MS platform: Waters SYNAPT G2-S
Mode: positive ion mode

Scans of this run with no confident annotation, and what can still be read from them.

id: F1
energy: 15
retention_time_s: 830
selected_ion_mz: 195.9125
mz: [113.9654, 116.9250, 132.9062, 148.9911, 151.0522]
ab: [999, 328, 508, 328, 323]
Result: Reads as inorganic or metal-containing ion. A better scan would help confirm this. Confidence 0.78.

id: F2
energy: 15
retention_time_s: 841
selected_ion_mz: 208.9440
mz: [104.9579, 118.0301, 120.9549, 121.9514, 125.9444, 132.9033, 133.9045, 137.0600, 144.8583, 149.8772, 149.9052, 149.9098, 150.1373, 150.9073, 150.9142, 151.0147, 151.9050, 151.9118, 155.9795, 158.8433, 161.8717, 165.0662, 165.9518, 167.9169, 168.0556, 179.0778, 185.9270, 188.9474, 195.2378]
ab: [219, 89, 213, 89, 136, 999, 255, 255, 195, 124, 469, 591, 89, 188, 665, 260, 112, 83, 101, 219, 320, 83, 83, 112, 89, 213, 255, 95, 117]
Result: Reads as inorganic or metal-containing ion. A better scan would help confirm this. Confidence 0.78.

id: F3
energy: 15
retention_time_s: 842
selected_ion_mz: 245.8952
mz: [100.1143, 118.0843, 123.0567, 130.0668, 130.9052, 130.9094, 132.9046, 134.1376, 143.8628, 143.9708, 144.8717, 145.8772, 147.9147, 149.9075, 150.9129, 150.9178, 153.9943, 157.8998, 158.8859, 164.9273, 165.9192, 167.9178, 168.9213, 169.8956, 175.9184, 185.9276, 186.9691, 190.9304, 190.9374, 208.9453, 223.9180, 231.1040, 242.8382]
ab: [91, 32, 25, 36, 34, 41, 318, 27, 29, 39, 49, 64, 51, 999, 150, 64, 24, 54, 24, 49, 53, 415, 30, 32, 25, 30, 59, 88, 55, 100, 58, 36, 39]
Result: Reads as inorganic or metal-containing ion. Confidence 0.80.

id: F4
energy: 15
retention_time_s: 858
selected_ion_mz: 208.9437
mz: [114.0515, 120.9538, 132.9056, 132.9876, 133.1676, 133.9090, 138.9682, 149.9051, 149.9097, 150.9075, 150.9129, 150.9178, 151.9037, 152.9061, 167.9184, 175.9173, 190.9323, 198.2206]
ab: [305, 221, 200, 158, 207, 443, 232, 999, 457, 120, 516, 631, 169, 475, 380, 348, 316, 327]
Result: Reads as inorganic or metal-containing ion. A better scan would help confirm this. Confidence 0.78.

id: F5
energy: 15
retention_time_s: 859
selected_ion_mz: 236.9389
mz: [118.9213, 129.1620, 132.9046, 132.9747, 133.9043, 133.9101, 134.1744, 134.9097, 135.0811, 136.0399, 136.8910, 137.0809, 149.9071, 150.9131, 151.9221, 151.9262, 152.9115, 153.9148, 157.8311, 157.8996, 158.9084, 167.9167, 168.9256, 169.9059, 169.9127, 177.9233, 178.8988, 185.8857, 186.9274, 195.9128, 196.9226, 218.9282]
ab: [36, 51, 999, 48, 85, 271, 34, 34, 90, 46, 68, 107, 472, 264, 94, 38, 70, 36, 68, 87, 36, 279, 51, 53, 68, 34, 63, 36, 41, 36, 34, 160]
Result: Reads as inorganic or metal-containing ion. Confidence 0.80.

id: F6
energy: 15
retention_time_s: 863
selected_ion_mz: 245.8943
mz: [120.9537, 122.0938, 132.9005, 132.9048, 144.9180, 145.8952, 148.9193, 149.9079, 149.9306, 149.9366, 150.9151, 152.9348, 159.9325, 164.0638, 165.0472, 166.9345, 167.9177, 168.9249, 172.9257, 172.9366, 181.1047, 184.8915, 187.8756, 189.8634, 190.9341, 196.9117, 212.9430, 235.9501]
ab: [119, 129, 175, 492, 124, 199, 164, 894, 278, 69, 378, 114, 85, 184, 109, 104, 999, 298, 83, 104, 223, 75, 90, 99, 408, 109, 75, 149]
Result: Reads as inorganic or metal-containing ion. A better scan would help confirm this. Confidence 0.78.

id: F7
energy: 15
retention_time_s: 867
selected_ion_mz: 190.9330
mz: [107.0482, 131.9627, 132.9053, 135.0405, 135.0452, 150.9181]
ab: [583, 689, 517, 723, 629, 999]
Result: Reads as inorganic or metal-containing ion. A better scan would help confirm this. Confidence 0.78.

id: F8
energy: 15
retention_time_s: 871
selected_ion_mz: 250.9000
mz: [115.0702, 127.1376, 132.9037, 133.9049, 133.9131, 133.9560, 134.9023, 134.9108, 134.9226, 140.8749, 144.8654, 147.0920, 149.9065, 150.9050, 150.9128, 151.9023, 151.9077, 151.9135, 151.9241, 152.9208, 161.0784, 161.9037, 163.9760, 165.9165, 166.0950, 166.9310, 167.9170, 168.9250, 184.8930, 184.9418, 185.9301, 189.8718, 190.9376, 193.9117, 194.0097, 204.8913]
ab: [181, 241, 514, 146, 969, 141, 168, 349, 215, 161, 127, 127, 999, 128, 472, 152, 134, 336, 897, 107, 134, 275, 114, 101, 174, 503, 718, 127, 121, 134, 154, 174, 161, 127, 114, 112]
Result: Reads as inorganic or metal-containing ion. A better scan would help confirm this. Confidence 0.78. The spectrum may be mixed.

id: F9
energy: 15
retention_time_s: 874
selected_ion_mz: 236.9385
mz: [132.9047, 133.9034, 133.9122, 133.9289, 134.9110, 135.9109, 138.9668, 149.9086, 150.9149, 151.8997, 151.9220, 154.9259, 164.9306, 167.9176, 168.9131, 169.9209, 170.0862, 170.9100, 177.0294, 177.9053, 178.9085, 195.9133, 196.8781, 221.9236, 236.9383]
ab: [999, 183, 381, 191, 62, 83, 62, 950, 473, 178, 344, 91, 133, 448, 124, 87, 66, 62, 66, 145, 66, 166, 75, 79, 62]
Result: Reads as inorganic or metal-containing ion. Confidence 0.80.

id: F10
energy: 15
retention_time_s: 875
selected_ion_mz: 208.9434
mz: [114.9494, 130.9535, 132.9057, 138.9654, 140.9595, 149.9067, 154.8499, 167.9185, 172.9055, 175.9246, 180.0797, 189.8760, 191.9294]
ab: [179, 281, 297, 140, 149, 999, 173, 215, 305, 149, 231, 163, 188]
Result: Reads as inorganic or metal-containing ion. A better scan would help confirm this. Confidence 0.78.

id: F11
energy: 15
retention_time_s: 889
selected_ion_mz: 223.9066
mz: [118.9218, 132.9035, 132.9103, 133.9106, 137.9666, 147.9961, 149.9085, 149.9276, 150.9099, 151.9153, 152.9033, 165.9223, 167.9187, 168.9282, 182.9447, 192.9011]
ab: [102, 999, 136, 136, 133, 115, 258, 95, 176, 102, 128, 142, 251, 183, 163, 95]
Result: Reads as inorganic or metal-containing ion. Confidence 0.80.

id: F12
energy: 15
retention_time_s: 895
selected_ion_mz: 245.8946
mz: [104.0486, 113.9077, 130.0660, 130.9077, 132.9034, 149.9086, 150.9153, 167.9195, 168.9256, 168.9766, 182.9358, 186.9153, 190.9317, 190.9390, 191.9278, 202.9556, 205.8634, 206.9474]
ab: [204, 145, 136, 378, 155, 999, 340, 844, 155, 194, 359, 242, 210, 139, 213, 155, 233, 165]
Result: Reads as inorganic or metal-containing ion. A better scan would help confirm this. Confidence 0.78.
